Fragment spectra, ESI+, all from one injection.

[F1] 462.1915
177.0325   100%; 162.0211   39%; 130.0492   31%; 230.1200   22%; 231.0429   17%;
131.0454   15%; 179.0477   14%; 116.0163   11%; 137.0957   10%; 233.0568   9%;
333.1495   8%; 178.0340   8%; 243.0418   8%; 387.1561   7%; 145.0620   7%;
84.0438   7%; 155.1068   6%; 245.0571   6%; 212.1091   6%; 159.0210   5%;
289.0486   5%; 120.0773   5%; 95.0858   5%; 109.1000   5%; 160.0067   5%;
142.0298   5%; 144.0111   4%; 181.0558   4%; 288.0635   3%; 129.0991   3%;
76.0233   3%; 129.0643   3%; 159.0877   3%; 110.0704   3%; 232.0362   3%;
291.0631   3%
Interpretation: Ion C19H32N3O8S+, likely [M+H]+ of C19H31N3O8S; structure open. Likely class: Carboxylic acids and derivatives. Confidence 0.84. RT = 216 s.
Fragment ions: 84.0438 = C4H6NO+; 95.0858 = C7H11+; 109.1000 = C8H13+; 116.0163 = C4H6NOS+; 130.0492 = C5H8NO3+; 131.0454 = C4H7N2O3+; 137.0957 = C9H13O+; 144.0111 = C5H6NO2S+; 155.1068 = C9H15O2+; 159.0210 = C5H7N2O2S+; 162.0211 = C5H8NO3S+; 212.1091 = C11H18NOS+; 230.1200 = C11H20NO2S+; 289.0486 = C10H13N2O6S+; 387.1561 = C17H27N2O6S+

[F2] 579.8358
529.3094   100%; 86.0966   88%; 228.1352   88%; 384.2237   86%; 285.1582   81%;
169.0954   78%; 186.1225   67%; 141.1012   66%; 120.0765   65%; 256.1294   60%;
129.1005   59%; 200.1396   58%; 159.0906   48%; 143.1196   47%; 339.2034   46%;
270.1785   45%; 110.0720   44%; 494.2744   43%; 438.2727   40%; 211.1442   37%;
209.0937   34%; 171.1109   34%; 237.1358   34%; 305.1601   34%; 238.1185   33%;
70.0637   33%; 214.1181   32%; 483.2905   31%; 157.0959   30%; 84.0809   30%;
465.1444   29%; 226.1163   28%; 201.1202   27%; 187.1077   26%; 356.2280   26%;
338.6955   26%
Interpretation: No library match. No formula scored well. Low-mass fragments fit 159.0906 C10H11N2+, 86.0966 C5H12N+, 84.0809 C5H10N+. RT = 222 s

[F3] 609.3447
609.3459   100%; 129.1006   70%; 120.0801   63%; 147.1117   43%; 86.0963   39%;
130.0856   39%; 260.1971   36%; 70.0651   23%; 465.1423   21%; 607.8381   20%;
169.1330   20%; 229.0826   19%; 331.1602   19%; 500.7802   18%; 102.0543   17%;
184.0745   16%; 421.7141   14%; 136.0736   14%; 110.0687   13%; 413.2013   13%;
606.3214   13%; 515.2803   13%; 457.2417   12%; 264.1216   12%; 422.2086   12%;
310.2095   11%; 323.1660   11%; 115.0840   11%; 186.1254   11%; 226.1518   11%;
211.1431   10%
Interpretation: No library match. No formula scored well. Low-mass fragments fit 169.1330 C9H17N2O+, 147.1117 C6H15N2O2+, 130.0856 C6H12NO2+, 120.0801 C8H10N+, 102.0543 C4H8NO2+, 86.0963 C5H12N+, 70.0651 C4H8N+. RT = 222 s

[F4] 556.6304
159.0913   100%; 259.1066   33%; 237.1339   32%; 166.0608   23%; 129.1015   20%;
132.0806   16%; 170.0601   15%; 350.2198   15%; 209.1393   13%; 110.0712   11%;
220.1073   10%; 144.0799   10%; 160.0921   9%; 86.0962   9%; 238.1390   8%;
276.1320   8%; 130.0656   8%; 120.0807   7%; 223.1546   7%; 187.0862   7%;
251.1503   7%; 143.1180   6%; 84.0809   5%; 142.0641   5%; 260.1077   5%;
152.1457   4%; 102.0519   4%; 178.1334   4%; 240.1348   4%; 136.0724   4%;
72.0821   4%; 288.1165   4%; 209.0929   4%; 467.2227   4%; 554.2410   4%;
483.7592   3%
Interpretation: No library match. No formula scored well. Low-mass fragments fit 159.0913 C10H11N2+, 144.0799 C10H10N+, 143.1180 C7H15N2O+, 142.0641 C10H8N+, 132.0806 C9H10N+, 120.0807 C8H10N+, 86.0962 C5H12N+, 84.0809 C5H10N+. RT = 224 s

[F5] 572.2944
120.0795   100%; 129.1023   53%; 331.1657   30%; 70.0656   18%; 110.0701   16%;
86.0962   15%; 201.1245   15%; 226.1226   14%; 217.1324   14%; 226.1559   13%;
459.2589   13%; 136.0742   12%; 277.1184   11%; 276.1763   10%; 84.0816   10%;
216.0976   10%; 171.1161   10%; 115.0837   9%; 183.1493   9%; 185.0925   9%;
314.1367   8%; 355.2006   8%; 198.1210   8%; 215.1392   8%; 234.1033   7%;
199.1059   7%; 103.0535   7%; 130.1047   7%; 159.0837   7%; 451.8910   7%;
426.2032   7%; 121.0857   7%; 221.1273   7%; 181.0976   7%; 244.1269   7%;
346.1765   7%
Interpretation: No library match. No formula scored well. Low-mass fragments fit 171.1161 C13H15+, 129.1023 C6H13N2O+, 120.0795 C8H10N+, 110.0701 C5H8N3+, 103.0535 C8H7+, 86.0962 C5H12N+, 70.0656 C4H8N+. RT = 225 s

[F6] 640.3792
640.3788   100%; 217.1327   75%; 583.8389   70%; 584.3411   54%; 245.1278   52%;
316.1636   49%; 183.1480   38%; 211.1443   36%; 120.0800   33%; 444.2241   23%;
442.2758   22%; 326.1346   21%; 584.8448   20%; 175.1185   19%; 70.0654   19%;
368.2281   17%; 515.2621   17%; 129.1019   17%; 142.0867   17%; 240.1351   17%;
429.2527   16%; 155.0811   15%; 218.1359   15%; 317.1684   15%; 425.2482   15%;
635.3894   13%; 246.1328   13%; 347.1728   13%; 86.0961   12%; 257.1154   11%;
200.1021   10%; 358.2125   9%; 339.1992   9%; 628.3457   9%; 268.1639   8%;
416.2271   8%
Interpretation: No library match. No formula scored well. Low-mass fragments fit 155.0811 C7H11N2O2+, 129.1019 C6H13N2O+, 120.0800 C8H10N+, 86.0961 C5H12N+, 70.0654 C4H8N+. RT = 225 s

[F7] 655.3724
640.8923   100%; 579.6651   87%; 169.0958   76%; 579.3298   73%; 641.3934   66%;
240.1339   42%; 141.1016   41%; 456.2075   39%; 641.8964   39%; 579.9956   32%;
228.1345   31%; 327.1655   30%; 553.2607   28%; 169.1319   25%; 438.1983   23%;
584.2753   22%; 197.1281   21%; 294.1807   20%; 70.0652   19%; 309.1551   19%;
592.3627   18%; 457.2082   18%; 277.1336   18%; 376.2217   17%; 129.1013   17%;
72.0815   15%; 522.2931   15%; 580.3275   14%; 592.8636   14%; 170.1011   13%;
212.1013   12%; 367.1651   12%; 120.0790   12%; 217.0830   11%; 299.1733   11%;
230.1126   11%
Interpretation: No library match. No formula scored well. Low-mass fragments fit 141.1016 C7H13N2O+, 70.0652 C4H8N+. RT = 226 s

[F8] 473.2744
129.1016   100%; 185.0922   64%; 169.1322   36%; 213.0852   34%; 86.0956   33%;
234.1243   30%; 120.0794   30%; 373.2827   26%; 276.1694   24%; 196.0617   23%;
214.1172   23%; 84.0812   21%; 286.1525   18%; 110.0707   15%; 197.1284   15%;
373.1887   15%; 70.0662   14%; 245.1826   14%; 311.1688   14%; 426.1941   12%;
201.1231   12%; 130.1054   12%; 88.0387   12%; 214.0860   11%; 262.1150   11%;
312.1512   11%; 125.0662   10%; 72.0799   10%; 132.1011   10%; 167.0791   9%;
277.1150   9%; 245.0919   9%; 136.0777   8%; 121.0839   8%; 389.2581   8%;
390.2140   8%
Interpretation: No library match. No formula scored well. Low-mass fragments fit 120.0794 C8H10N+, 110.0707 C5H8N3+, 88.0387 C3H6NO2+, 86.0956 C5H12N+, 84.0812 C5H10N+, 72.0799 C4H10N+. RT = 228 s

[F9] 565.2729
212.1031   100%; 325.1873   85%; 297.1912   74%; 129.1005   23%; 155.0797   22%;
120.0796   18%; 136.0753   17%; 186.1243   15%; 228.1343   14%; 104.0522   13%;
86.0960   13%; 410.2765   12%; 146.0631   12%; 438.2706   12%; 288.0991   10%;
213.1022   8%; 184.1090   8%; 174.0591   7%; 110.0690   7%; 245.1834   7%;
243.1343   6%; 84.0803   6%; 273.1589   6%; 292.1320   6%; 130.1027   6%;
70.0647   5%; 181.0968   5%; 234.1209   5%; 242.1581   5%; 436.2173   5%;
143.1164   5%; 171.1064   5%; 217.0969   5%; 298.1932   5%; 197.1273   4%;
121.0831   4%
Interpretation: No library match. No formula scored well. Low-mass fragments fit 136.0753 C8H10NO+, 120.0796 C8H10N+, 86.0960 C5H12N+, 84.0803 C5H10N+, 70.0647 C4H8N+. RT = 228 s

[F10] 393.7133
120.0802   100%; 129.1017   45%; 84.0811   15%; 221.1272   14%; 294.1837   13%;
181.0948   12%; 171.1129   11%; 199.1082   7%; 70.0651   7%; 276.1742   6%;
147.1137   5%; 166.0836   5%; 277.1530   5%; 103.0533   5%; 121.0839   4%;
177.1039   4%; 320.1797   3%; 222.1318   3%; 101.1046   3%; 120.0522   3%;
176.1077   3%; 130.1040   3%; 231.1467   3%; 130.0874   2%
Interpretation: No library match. No formula scored well. Low-mass fragments fit 129.1017 C6H13N2O+, 120.0802 C8H10N+, 84.0811 C5H10N+, 70.0651 C4H8N+. RT = 231 s

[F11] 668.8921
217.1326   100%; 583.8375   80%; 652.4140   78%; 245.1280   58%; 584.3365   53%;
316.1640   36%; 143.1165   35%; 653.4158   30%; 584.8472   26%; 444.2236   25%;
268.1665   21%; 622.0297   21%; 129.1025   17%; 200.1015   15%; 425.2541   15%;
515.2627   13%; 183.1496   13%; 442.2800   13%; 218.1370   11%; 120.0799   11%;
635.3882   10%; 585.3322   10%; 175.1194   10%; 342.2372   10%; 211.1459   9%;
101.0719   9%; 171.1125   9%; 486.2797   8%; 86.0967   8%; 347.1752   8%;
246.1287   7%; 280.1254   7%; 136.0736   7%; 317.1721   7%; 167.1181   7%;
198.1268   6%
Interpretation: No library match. No formula scored well. Low-mass fragments fit 129.1025 C6H13N2O+, 120.0799 C8H10N+, 86.0967 C5H12N+. RT = 231 s

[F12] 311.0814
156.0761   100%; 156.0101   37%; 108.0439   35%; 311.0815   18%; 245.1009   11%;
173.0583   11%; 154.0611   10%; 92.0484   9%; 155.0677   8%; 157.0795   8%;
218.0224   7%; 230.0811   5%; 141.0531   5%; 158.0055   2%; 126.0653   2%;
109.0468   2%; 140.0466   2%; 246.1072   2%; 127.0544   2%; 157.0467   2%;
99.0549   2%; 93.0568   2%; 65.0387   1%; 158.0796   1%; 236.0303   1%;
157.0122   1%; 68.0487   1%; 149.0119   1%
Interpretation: [M+H]+ of C12H14N4O4S, probably Sulfadimethoxine, COc1cc(NS(=O)(=O)c2ccc(N)cc2)nc(OC)n1. Likely class: Benzene and substituted derivatives. Confidence 0.79. RT = 233 s.
Fragment ions: 92.0484 = C6H6N+; 108.0439 = C6H6NO+; 154.0611 = C6H8N3O2+; 156.0101 = C6H6NO2S+; 156.0761 = C6H10N3O2+; 218.0224 = C6H8N3O4S+; 311.0815 = C12H15N4O4S+ (precursor)
Ranked candidates for C12H14N4O4S [M+H]+: Sulfadimethoxine, COc1cc(NS(=O)(=O)c2ccc(N)cc2)nc(OC)n1 0.79; sulphamoprine, COc1cc(OC)nc(NS(=O)(=O)c2ccc(N)cc2)n1 0.09; Sulfadoxine, COc1ncnc(NS(=O)(=O)c2ccc(N)cc2)c1OC 0.05; not listed 0.07

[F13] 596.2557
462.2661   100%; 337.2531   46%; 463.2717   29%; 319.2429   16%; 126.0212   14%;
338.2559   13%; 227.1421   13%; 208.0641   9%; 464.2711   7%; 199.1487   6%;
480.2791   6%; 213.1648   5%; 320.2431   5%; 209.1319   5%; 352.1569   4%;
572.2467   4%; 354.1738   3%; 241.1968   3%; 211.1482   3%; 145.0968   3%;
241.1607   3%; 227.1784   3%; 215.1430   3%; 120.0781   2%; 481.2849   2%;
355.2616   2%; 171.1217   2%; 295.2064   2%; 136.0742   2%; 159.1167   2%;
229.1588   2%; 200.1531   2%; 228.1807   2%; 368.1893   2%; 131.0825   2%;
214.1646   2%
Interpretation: Tentatively 3-Sulfocholyltaurine, CC(CCC(=O)NCCS(=O)(=O)O)C1CCC2C3C(O)CC4CC(OS(=O)(=O)O)CCC4(C)C3CC(O)C12C or a related isomer (C26H45NO10S2, [M+H]+). Likely class: Steroids and steroid derivatives. Confidence 0.52. RT = 236 s.
Fragment ions: 126.0212 = C2H8NO3S+; 209.1319 = C16H17+; 227.1421 = C16H19O+; 319.2429 = C21H35S+; 337.2531 = C21H37OS+; 462.2661 = C22H40NO9+
Ranked candidates for C26H45NO10S2 [M+H]+: 3-Sulfocholyltaurine, CC(CCC(=O)NCCS(=O)(=O)O)C1CCC2C3C(O)CC4CC(OS(=O)(=O)O)CCC4(C)C3CC(O)C12C 0.40; CC(CCC(=O)NCCS(=O)(=O)O)C1CCC2C3C(OS(=O)(=O)O)CC4CC(O)CCC4(C)C3CC(O)C12C 0.13; CC(CCC(=O)NCCS(=O)(=O)O)C1CCC2C3C(OS(=O)(=O)O)C(O)C4CC(O)CCC4(C)C3CCC12C 0.06; not listed 0.41

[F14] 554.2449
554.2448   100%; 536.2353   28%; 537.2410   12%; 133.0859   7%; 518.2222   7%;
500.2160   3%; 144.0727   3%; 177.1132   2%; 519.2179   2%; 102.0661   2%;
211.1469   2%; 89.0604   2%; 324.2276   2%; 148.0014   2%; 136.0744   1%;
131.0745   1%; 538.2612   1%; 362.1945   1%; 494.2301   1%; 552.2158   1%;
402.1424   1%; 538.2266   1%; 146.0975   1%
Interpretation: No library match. Formula candidates: C27H37N3NaO8+ (71% of fragment height). Precursor loses 2 H2O to 518.2222. Low-mass fragments fit 133.0859 C6H13O3+. RT = 240 s

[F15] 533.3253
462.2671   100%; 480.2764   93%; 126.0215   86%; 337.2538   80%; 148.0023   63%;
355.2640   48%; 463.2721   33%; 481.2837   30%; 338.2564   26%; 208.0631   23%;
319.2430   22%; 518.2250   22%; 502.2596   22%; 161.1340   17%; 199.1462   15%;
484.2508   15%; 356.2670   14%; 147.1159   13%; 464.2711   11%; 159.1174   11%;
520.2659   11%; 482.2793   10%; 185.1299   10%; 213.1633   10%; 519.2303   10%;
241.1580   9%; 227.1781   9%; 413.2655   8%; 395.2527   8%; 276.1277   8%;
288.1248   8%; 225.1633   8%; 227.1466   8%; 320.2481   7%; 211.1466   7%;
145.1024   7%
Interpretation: Tentatively taurohyocholic acid, CC(CCC(=O)NCCS(=O)(=O)O)C1CCC2C3C(O)C(O)C4CC(O)CCC4(C)C3CCC12C (C26H45NO7S, [M+NH4]+). Likely class: Steroids and steroid derivatives. Confidence 0.66. RT = 241 s.
Fragment ions: 126.0215 = C2H8NO3S+; 147.1159 = C11H15+; 208.0631 = C7H14NO4S+; 211.1466 = C16H19+; 213.1633 = C16H21+; 225.1633 = C17H21+; 227.1466 = C13H23OS+; 227.1781 = C17H23+; 241.1580 = C17H21O+; 288.1248 = C13H22NO4S+; 319.2430 = C21H35S+; 337.2538 = C21H37OS+; 355.2640 = C21H39O2S+; 395.2527 = C21H35N2O5+; 413.2655 = C18H41N2O6S+; 462.2671 = C26H40NO4S+; 480.2764 = C26H42NO5S+; 481.2837 = C26H43NO5S+•
Ranked candidates for C26H45NO7S [M+NH4]+: taurohyocholic acid, CC(CCC(=O)NCCS(=O)(=O)O)C1CCC2C3C(O)C(O)C4CC(O)CCC4(C)C3CCC12C 0.66; CC(CCC(=O)NCCS(=O)(=O)O)C1CCC2C3(O)CCC4CC(O)CCC4(C)C3CC(O)C12C 0.05; not listed 0.29

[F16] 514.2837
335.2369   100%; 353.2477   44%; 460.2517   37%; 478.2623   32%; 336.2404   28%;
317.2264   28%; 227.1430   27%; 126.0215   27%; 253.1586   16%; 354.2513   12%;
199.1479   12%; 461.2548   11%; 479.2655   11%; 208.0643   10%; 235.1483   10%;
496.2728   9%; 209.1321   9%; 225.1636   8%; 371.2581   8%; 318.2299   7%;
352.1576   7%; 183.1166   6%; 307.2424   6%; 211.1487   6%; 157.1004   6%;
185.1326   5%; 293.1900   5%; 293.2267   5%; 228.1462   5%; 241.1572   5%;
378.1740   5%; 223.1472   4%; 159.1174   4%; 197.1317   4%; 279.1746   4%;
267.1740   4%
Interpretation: [M+H]+ of C26H43NO7S, probably 7-oxo-taurodeoxycholate, CC(CCC(=O)NCCS(=O)(=O)O)C1CCC2C3C(=O)CC4CC(O)CCC4(C)C3CC(O)C12C. Likely class: Steroids and steroid derivatives. Confidence 0.70. RT = 247 s.
Fragment ions: 126.0215 = C2H8NO3S+; 157.1004 = C12H13+; 183.1166 = C14H15+; 185.1326 = C14H17+; 197.1317 = C15H17+; 199.1479 = C15H19+; 209.1321 = C16H17+; 223.1472 = C17H19+; 225.1636 = C17H21+; 227.1430 = C16H19O+; 235.1483 = C18H19+; 241.1572 = C17H21O+; 253.1586 = C18H21O+; 267.1740 = C19H23O+; 317.2264 = C24H29+; 335.2369 = C24H31O+; 352.1576 = C18H26NO4S+; 460.2517 = C26H38NO4S+; 478.2623 = C26H40NO5S+; 496.2728 = C26H42NO6S+
Ranked candidates for C26H43NO7S [M+H]+: 7-oxo-taurodeoxycholate, CC(CCC(=O)NCCS(=O)(=O)O)C1CCC2C3C(=O)CC4CC(O)CCC4(C)C3CC(O)C12C 0.70; not listed 0.30

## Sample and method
Organism: Mus musculus
MS platform: impact
Method: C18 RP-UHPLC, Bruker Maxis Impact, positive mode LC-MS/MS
